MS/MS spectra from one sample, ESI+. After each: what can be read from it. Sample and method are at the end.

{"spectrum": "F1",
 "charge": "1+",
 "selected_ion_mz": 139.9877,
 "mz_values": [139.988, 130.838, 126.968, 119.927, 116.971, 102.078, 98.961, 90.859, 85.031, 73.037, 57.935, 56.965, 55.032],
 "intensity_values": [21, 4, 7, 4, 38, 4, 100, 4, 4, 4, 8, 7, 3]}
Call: Likely inorganic or metal-containing ion. (p = 0.80). Eluted at 14.2 min.

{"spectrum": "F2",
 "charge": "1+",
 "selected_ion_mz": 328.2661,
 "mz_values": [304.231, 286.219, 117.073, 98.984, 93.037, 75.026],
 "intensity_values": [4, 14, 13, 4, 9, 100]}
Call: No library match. Formula candidates: C19H38NOS+ 0.63. Top candidate: [M+H]+ of C19H37NOS. Under C19H38NOS+: assigned ions: 286.219 C16H32NOS+, 117.073 C6H13S+, 93.037 C3H9OS+, 75.026 C3H7S+. Neutral losses: C3H6 to 286.219. Eluted at 14.2 min.

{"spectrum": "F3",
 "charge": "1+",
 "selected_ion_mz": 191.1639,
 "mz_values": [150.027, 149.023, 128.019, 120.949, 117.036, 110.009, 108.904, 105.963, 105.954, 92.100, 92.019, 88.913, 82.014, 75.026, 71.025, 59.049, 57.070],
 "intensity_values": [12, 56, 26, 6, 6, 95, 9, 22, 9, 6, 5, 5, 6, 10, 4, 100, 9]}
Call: C10H23O3+; most likely C10H22O3 as [M+H]+. No structure assigned. Some main peaks are unassigned, so the spectrum may be mixed. Eluted at 14.3 min.

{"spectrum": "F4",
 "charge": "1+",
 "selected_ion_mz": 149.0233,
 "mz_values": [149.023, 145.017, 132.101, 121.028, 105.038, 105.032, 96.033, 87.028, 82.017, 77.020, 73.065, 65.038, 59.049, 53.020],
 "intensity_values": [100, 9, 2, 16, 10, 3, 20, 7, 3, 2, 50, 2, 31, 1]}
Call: Ion formula C8H5O3+; adduct and structure open. A better scan would help confirm this. Eluted at 14.3 min.

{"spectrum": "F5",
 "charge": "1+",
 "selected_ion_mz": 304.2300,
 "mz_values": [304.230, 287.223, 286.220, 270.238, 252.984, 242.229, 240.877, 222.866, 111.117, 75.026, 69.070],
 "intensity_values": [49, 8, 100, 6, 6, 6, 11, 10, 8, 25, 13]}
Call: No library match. Formula candidates: C16H34NO2S+ 0.31. Neutral losses: H2O to 286.220. Fragments with one fitting formula: 111.117 C8H15+, 69.070 C5H9+. Eluted at 14.3 min.

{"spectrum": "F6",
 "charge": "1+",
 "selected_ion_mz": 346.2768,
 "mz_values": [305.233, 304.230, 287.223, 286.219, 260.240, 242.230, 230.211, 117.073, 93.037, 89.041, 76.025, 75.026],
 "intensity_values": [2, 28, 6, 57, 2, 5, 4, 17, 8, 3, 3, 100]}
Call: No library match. Formula candidates: C19H40NO2S+ 0.73. Top candidate: [M+H]+ of C19H39NO2S. Under C19H40NO2S+: peaks explained: 304.230 C16H34NO2S+, 286.219 C16H32NOS+, 117.073 C6H13S+, 93.037 C3H9OS+, 75.026 C3H7S+. Neutral losses: C3H6 to 304.230. Eluted at 14.3 min.

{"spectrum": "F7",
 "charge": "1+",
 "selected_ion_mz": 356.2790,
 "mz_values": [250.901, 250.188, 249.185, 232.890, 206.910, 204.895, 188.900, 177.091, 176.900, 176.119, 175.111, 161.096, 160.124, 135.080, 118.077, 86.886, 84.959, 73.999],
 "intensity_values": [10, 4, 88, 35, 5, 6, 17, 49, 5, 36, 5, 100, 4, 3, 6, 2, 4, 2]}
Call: Tentatively 1,4-bis(2-tert-butylperoxypropan-2-yl)benzene, CC(C)(C)OOC(C)(C)c1ccc(C(C)(C)OOC(C)(C)C)cc1 (C20H34O4, [M+NH4]+). (p = 0.54). Eluted at 14.4 min.
Structure candidates for C20H34O4 [M+NH4]+, most likely first: 0.54 1,4-bis(2-tert-butylperoxypropan-2-yl)benzene, CC(C)(C)OOC(C)(C)c1ccc(C(C)(C)OOC(C)(C)C)cc1; 0.46 none of these
Assigned peaks: 161.096 = C11H13O+; 175.111 = C12H15O+; 176.119 = C12H16O+•; 177.091 = C11H13O2+

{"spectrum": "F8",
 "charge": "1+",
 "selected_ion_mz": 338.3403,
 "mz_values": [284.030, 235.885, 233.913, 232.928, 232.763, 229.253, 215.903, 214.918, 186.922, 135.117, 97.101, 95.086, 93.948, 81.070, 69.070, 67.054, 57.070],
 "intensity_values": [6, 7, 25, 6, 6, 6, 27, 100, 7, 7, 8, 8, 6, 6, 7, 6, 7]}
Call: Ion formula C22H44NO+; adduct and structure open. A better scan would help confirm this. Some main peaks are unassigned, so the spectrum may be mixed. Eluted at 14.4 min.

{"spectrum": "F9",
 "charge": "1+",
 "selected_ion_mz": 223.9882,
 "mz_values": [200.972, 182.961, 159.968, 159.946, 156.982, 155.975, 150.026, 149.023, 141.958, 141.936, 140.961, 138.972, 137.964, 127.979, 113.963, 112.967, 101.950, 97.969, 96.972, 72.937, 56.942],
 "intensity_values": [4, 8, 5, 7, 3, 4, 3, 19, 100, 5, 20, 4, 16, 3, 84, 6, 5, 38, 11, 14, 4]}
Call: Likely inorganic or metal-containing ion. (p = 0.80). Eluted at 14.4 min.

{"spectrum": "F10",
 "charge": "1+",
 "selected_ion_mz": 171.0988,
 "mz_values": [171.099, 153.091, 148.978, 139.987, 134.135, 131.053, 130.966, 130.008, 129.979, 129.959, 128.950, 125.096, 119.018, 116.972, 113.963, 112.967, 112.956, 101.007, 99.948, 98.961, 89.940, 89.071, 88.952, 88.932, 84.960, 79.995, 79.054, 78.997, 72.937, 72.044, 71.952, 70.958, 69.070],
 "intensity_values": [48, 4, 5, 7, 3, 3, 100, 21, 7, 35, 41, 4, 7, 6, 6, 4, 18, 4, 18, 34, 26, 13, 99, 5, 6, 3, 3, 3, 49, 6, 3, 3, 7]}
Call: Best ion formula, uncertain: C7H16NaO3+. This ion alone may not settle the call. Some main peaks are unassigned, so the spectrum may be mixed. Eluted at 14.4 min.

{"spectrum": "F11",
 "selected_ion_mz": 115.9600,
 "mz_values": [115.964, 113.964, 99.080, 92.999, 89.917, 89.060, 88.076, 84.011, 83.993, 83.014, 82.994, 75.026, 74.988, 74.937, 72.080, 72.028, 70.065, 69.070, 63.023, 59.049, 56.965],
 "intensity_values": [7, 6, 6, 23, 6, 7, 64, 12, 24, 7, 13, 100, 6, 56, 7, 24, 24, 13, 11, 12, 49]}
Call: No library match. No confident formula. Eluted at 14.4 min.

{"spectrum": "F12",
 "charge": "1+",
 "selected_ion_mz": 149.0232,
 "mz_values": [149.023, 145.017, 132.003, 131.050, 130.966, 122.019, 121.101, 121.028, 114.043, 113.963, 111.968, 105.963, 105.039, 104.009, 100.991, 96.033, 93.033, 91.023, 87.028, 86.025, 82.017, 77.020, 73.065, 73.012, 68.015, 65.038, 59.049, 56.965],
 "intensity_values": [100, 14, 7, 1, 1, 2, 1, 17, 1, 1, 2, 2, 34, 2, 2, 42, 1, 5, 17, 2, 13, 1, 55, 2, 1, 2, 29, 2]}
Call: Best ion formula, uncertain: C8H5O3+. A better scan would help confirm this. Some main peaks are unassigned, so the spectrum may be mixed. Eluted at 14.4 min.

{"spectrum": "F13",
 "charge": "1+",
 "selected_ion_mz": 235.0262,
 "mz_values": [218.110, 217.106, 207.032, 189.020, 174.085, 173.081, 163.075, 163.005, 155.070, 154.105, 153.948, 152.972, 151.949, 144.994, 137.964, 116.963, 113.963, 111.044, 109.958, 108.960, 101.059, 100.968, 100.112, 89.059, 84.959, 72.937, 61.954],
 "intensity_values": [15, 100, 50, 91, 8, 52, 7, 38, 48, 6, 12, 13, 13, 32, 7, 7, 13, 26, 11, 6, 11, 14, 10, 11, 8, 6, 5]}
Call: Reads as iron adduct ion (FeC7H15O5+). A better scan would help confirm this. (p = 0.88). Eluted at 14.5 min.

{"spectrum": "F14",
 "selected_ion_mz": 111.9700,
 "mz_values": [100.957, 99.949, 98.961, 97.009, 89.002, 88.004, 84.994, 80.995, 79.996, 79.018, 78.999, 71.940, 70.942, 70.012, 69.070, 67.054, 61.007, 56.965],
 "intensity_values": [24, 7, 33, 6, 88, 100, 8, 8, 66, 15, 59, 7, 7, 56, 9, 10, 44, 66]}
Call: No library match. No confident formula. Eluted at 14.5 min.

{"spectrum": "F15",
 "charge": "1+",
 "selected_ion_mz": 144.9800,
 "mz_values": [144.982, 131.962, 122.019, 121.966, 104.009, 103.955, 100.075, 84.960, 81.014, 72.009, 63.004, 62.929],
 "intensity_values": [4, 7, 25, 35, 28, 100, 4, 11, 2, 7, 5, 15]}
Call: Likely inorganic or metal-containing ion. (p = 0.80). Eluted at 14.5 min.

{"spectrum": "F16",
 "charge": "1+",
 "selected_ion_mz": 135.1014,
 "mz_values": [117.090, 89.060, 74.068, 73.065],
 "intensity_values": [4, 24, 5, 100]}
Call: [M+H]+ of C6H14O3, probably 2-(2-Ethoxyethoxy)ethanol, CCOCCOCCO. Likely class: Organooxygen compounds. (p = 0.80). Eluted at 14.5 min.
Structure candidates for C6H14O3 [M+H]+, most likely first: 0.80 2-(2-Ethoxyethoxy)ethanol, CCOCCOCCO; 0.20 none of these
Assigned peaks: 73.065 = C4H9O+ (loss of C2H6O2); 89.060 = C4H9O2+ (loss of C2H6O)

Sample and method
Organisms in the study include: Bacteria, Fungi
Instrument: Q Exactive Plus
Extract: 50% methanol soak
Method: reverse phase LC-MS/MS, Q Exactive Plus
Material: wood shavings extract
Project: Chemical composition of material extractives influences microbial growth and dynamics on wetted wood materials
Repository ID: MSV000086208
